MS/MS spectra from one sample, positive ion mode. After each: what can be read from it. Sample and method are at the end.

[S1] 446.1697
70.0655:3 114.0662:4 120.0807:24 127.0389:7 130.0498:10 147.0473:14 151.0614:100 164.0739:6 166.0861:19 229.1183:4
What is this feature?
Ranked ion formulas (unconfirmed): C17H28N5O7S+ 0.14. Small ions: 151.0614 C6H7N4O+, 130.0498 C5H8NO3+, 127.0389 C6H7O3+, 120.0807 C8H10N+. Commonly read as 120.0807 (phenylalanine immonium), though other structures fit. It comes off at 0.5 min.

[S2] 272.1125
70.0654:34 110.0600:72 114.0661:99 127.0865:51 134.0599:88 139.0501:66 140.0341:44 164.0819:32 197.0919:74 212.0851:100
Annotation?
Tentative composition C12H18NO6+. This spectrum alone may not be enough to confirm it. It comes off at 0.5 min.

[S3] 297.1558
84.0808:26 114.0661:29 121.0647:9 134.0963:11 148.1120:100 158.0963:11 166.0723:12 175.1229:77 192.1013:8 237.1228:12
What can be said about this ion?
Ranked ion formulas (unconfirmed): C13H21N4O4+ 0.32. Small ions: 158.0963 C11H12N+, 148.1120 C10H14N+, 134.0963 C9H12N+, 121.0647 C8H9O+, 114.0661 C4H8N3O+, 84.0808 C5H10N+. Commonly read as 84.0808 (lysine or pipecolate immonium), though other structures fit. It comes off at 0.5 min.

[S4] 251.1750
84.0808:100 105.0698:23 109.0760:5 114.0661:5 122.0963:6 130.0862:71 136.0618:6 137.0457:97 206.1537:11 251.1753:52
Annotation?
C14H23N2O2+; most likely C14H22N2O2 as [M+H]+. No structure assigned. It comes off at 0.6 min.
Annotated peaks: 251.1753 C14H23N2O2+ precursor | 206.1537 C13H20NO+ | 130.0862 C6H12NO2+ | 122.0963 C8H12N+ | 109.0760 C6H9N2+ | 105.0698 C8H9+ | 84.0808 C5H10N+
Ranked candidates for C14H22N2O2 [M+H]+: NC(CCCCNCCc1ccccc1)C(=O)O: 0.21 | 6-amino-2-(2-phenylethylamino)hexanoic acid, NCCCCC(NCCc1ccccc1)C(=O)O: 0.19 | not listed: 0.60

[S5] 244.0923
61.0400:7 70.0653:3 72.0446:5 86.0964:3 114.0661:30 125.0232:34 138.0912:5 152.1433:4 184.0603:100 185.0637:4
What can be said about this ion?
Ranked ion formulas (unconfirmed): C9H14N3O5+ 0.76. Top candidate: [M+H]+ of C9H13N3O5. Assuming C9H14N3O5+: fragment formulas: 184.0603 C8H10NO4+, 138.0912 C8H12NO+, 125.0232 C6H5O3+, 114.0661 C4H8N3O+, 72.0446 C3H6NO+. It comes off at 0.6 min.

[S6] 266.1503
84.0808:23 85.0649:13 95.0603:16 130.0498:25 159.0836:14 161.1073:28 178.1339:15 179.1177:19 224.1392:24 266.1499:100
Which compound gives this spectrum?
Ranked ion formulas (unconfirmed): C13H20N3O3+ 0.09. Neutral losses: C2H2O to 224.1392. Small ions: 161.1073 C10H13N2+, 130.0498 C5H8NO3+, 95.0603 C5H7N2+, 85.0649 C5H9O+, 84.0808 C5H10N+. Commonly read as 84.0808 (lysine or pipecolate immonium), though other structures fit. It comes off at 0.6 min.

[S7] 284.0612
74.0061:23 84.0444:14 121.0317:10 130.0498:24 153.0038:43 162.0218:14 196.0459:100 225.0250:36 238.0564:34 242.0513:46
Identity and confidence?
Tentative composition C9H18NO5S2+. It comes off at 0.6 min.
Annotated peaks: 242.0513 C7H16NO4S2+ | 238.0564 C8H16NO3S2+ | 225.0250 C7H13O4S2+ | 196.0459 C6H14NO2S2+ | 162.0218 C5H8NO3S+ | 153.0038 C4H9O2S2+ | 130.0498 C5H8NO3+ | 121.0317 C4H9O2S+ | 84.0444 C4H6NO+ | 74.0061 C2H4NS+

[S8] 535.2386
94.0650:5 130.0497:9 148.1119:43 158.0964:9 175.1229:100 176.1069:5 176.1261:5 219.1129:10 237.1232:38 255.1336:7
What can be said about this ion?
Small ions: 158.0964 C11H12N+, 148.1119 C10H14N+, 130.0497 C5H8NO3+. It comes off at 0.7 min.

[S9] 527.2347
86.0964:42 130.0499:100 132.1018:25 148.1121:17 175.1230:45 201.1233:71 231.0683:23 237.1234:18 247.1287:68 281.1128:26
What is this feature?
Ranked ion formulas (unconfirmed): C23H35N4O10+ 0.09. Small ions: 148.1121 C10H14N+, 132.1018 C6H14NO2+, 130.0499 C5H8NO3+, 86.0964 C5H12N+. Commonly read as 86.0964 (leucine or isoleucine immonium), though other structures fit. It comes off at 0.7 min.

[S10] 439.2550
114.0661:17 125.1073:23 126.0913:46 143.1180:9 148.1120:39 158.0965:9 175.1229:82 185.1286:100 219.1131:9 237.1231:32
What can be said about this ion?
Ranked ion formulas (unconfirmed): C21H35N4O6+ 0.18. Small ions: 158.0965 C11H12N+, 148.1120 C10H14N+, 143.1180 C7H15N2O+, 126.0913 C7H12NO+, 125.1073 C7H13N2+, 114.0661 C4H8N3O+. It comes off at 0.7 min.

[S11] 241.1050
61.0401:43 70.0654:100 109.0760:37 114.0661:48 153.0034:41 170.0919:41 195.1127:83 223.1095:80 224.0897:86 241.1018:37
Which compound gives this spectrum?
Small ions: 170.0919 C7H12N3O2+, 114.0661 C4H8N3O+, 109.0760 C6H9N2+, 70.0654 C4H8N+. Commonly read as 70.0654 (proline immonium), though other structures fit. It comes off at 0.7 min.

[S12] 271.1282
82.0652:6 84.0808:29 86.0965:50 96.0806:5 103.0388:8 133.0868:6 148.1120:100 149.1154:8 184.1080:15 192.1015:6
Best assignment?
Ranked ion formulas (unconfirmed): C12H19N2O5+ 0.82. Top candidate: [M+H]+ of C12H18N2O5. Assuming C12H19N2O5+: fragment formulas: 192.1015 C11H14NO2+, 148.1120 C10H14N+, 133.0868 C6H13O3+, 103.0388 C4H7O3+, 96.0806 C6H10N+, 86.0965 C5H12N+, 84.0808 C5H10N+, 82.0652 C5H8N+. It comes off at 0.7 min.

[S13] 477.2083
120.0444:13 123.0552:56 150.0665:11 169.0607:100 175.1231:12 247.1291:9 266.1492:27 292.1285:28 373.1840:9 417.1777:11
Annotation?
Ranked ion formulas (unconfirmed): C21H29N6O7+ 0.08. Small ions: 169.0607 C7H9N2O3+, 123.0552 C6H7N2O+. It comes off at 0.7 min.

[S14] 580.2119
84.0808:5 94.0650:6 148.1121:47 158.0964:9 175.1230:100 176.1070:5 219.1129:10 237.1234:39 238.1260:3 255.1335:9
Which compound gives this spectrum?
Small ions: 158.0964 C11H12N+, 148.1121 C10H14N+, 94.0650 C6H8N+, 84.0808 C5H10N+. It comes off at 0.7 min.

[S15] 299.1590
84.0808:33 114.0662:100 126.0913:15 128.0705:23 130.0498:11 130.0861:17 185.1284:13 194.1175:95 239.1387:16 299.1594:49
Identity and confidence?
Neutral losses: C2H4O2 to 239.1387. Small ions: 130.0861 C6H12NO2+, 130.0498 C5H8NO3+, 128.0705 C6H10NO2+, 126.0913 C7H12NO+, 114.0662 C4H8N3O+, 84.0808 C5H10N+. Commonly read as 84.0808 (lysine or pipecolate immonium), though other structures fit. It comes off at 0.7 min.

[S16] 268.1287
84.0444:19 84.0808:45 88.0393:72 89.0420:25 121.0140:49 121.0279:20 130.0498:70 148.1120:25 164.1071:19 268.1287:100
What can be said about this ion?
C12H18N3O4+; most likely C12H17N3O4 as [M+H]+. No structure assigned. It comes off at 0.8 min.
Annotated peaks: 268.1287 C12H18N3O4+ precursor | 164.1071 C10H14NO+ | 148.1120 C10H14N+ | 130.0498 C5H8NO3+ | 121.0279 C7H5O2+ | 88.0393 C3H6NO2+ | 84.0808 C5H10N+ | 84.0444 C4H6NO+
Ranked candidates for C12H17N3O4 [M+H]+: Agaritine, NC(CCC(=O)NNc1ccc(CO)cc1)C(=O)O: 0.38 | not listed: 0.62

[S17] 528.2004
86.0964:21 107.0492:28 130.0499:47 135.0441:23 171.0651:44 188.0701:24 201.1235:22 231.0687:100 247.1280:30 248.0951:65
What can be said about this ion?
Ranked ion formulas (unconfirmed): C23H34N3O9S+ 0.21. Small ions: 130.0499 C5H8NO3+, 107.0492 C7H7O+, 86.0964 C5H12N+. Commonly read as 86.0964 (leucine or isoleucine immonium), though other structures fit. It comes off at 0.8 min.

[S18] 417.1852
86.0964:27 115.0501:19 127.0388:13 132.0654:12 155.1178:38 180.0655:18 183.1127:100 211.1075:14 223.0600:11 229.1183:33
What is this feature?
Ranked ion formulas (unconfirmed): C18H29N2O9+ 0.24. Small ions: 155.1178 C8H15N2O+, 132.0654 C5H10NO3+, 127.0388 C6H7O3+, 115.0501 C4H7N2O2+, 86.0964 C5H12N+. Commonly read as 86.0964 (leucine or isoleucine immonium), though other structures fit. It comes off at 0.9 min.

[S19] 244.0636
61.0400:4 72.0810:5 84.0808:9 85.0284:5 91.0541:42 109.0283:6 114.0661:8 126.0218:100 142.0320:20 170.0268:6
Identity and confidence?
Tentatively phenylacetyltaurine, O=C(Cc1ccccc1)NCCS(=O)(=O)O (C10H13NO4S, [M+H]+). It comes off at 0.9 min.
Annotated peaks: 170.0268 C7H8NO2S+ | 142.0320 C6H8NOS+ | 126.0218 C2H8NO3S+ | 109.0283 C6H5O2+ | 91.0541 C7H7+ | 85.0284 C4H5O2+ | 84.0808 C5H10N+ | 72.0810 C4H10N+
Ranked candidates for C10H13NO4S [M+H]+: phenylacetyltaurine, O=C(Cc1ccccc1)NCCS(=O)(=O)O: 0.55 | not listed: 0.45

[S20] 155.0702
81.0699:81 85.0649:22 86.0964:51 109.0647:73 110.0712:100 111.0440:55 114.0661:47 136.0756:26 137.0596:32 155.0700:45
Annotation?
Neutral losses: H2O to 137.0596, CH2O2 to 109.0647, C2H2O3 to 81.0699. Small ions: 114.0661 C4H8N3O+, 111.0440 C6H7O2+, 110.0712 C5H8N3+, 109.0647 C7H9O+, 85.0649 C5H9O+, 81.0699 C6H9+. Commonly read as 110.0712 (histidine immonium), though other structures fit. It comes off at 0.9 min.

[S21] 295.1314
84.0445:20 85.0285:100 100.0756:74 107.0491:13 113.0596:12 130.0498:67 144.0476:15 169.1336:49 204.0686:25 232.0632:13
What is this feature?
Ranked ion formulas (unconfirmed): C11H23N2O5S+ 0.37. Neutral losses: C3H9NO2 to 204.0686. Small ions: 169.1336 C9H17N2O+, 130.0498 C5H8NO3+, 113.0596 C6H9O2+, 107.0491 C7H7O+, 100.0756 C5H10NO+, 85.0285 C4H5O2+, 84.0445 C4H6NO+. Commonly read as 84.0445 (glutamate or glutamine fragment), though other structures fit. It comes off at 0.9 min.

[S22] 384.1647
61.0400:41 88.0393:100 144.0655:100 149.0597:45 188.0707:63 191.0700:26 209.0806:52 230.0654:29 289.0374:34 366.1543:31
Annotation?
Tentative composition C18H26NO8+. It comes off at 0.9 min.
Annotated peaks: 366.1543 C18H24NO7+ | 230.0654 C9H12NO6+ | 209.0806 C11H13O4+ | 191.0700 C11H11O3+ | 188.0707 C11H10NO2+ | 149.0597 C9H9O2+ | 144.0655 C6H10NO3+ | 88.0393 C3H6NO2+

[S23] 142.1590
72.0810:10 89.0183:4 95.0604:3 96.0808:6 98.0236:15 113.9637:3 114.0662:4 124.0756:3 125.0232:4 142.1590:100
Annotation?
Composition C9H20N+; not identified further. It comes off at 1.0 min.

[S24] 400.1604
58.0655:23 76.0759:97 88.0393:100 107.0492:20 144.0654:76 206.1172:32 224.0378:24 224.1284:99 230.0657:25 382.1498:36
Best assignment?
Tentative composition C18H26NO9+. It comes off at 1.0 min.
Annotated peaks: 382.1498 C18H24NO8+ | 230.0657 C9H12NO6+ | 224.1284 C12H18NO3+ | 206.1172 C12H16NO2+ | 144.0654 C6H10NO3+ | 107.0492 C7H7O+ | 88.0393 C3H6NO2+ | 76.0759 C3H10NO+ | 58.0655 C3H8N+

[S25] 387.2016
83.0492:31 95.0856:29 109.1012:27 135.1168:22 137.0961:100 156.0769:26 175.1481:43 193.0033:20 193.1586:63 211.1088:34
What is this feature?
Ranked ion formulas (unconfirmed): C20H27N4O4+ 0.17. Small ions: 137.0961 C9H13O+, 135.1168 C10H15+, 109.1012 C8H13+, 95.0856 C7H11+, 83.0492 C5H7O+. It comes off at 1.2 min.

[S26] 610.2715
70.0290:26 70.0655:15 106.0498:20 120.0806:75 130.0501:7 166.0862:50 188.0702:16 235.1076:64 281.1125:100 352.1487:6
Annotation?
C27H40N5O11+; most likely C27H39N5O11 as [M+H]+. No structure assigned. It comes off at 1.2 min.
Annotated peaks: 352.1487 C16H22N3O6+ | 281.1125 C13H17N2O5+ | 235.1076 C12H15N2O3+ | 188.0702 C11H10NO2+ | 166.0862 C9H12NO2+ | 130.0501 C5H8NO3+ | 120.0806 C8H10N+ | 106.0498 C3H8NO3+ | 70.0655 C4H8N+ | 70.0290 C3H4NO+

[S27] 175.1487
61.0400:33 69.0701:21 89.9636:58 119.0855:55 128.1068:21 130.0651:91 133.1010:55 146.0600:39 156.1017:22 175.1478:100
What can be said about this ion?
Neutral losses: C3H6 to 133.1010, C4H8 to 119.0855. Small ions: 133.1010 C10H13+, 119.0855 C9H11+, 69.0701 C5H9+. It comes off at 1.2 min.

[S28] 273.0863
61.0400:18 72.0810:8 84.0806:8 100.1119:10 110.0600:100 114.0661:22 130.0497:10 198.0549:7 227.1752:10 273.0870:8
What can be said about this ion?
Tentative composition C14H13N2O4+. It comes off at 1.2 min.
Annotated peaks: 273.0870 C14H13N2O4+ precursor | 198.0549 C12H8NO2+ | 130.0497 C5H8NO3+ | 110.0600 C6H8NO+

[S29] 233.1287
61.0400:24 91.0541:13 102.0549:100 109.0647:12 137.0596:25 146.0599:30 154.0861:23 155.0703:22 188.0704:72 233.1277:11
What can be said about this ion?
Ranked ion formulas (unconfirmed): C13H17N2O2+ 0.21. Neutral losses: C2H7N to 188.0704. Small ions: 154.0861 C8H12NO2+, 109.0647 C7H9O+, 102.0549 C4H8NO2+, 91.0541 C7H7+. It comes off at 1.2 min.

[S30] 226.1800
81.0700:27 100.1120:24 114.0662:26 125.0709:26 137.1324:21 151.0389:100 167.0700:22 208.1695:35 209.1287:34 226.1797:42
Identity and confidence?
Tentative composition C13H24NO2+. This spectrum alone may not be enough to confirm it. Some main peaks are unassigned, so the spectrum may be mixed. It comes off at 1.2 min.

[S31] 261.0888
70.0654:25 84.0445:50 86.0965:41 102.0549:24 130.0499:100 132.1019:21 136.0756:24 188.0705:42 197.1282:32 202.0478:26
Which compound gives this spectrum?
Tentative composition C10H17N2O4S+. A better scan would help confirm this. It comes off at 1.3 min.
Annotated peaks: 197.1282 C10H17N2O2+ | 136.0756 C8H10NO+ | 132.1019 C6H14NO2+ | 130.0499 C5H8NO3+ | 102.0549 C4H8NO2+ | 86.0965 C5H12N+ | 84.0445 C4H6NO+ | 70.0654 C4H8N+

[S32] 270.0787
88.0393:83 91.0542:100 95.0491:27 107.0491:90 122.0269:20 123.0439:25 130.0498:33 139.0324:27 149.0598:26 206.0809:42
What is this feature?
C12H16NO4S+; most likely C12H15NO4S as [M+H]+. No structure assigned. Class: Carboxylic acids and derivatives. A better scan would help confirm this. It comes off at 1.4 min.
Annotated peaks: 206.0809 C11H12NO3+ | 149.0598 C9H9O2+ | 130.0498 C5H8NO3+ | 123.0439 C7H7O2+ | 122.0269 C3H8NO2S+ | 107.0491 C7H7O+ | 95.0491 C6H7O+ | 91.0542 C7H7+ | 88.0393 C3H6NO2+
Ranked candidates for C12H15NO4S [M+H]+: NC(CSC(CC(=O)O)c1ccccc1)C(=O)O (in silico): 0.17 | not listed: 0.83

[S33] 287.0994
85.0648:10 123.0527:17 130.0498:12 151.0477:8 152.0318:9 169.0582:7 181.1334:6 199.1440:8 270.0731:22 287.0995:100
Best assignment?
Tentatively Phenylacetylglutamine, NC(=O)CCC(NC(=O)Cc1ccccc1)C(=O)O (C13H16N2O4, [M+Na]+). It comes off at 1.4 min.
Annotated peaks: 287.0995 C13H16N2NaO4+ precursor | 270.0731 C13H13NNaO4+ | 169.0582 C5H10N2NaO3+ | 152.0318 C5H7NNaO3+ | 151.0477 C5H8N2NaO2+ | 130.0498 C5H8NO3+ | 123.0527 C4H8N2NaO+ | 85.0648 C5H9O+
Ranked candidates for C13H16N2O4 [M+Na]+: Phenylacetylglutamine, NC(=O)CCC(NC(=O)Cc1ccccc1)C(=O)O: 0.63 | not listed: 0.37

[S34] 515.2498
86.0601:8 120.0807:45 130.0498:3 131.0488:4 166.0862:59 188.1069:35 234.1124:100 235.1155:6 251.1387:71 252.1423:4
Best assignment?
Ranked ion formulas (unconfirmed): C26H35N4O7+ 0.13. Small ions: 120.0807 C8H10N+, 86.0601 C4H8NO+. Commonly read as 120.0807 (phenylalanine immonium), though other structures fit. It comes off at 1.5 min.

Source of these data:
Source: Homo sapiens
Acquired on: Q Exactive
Sample: method: C18 RP-UHPLC, positive mode, Q Exactive; material: urine
Project: IIN - Seed Urine Data
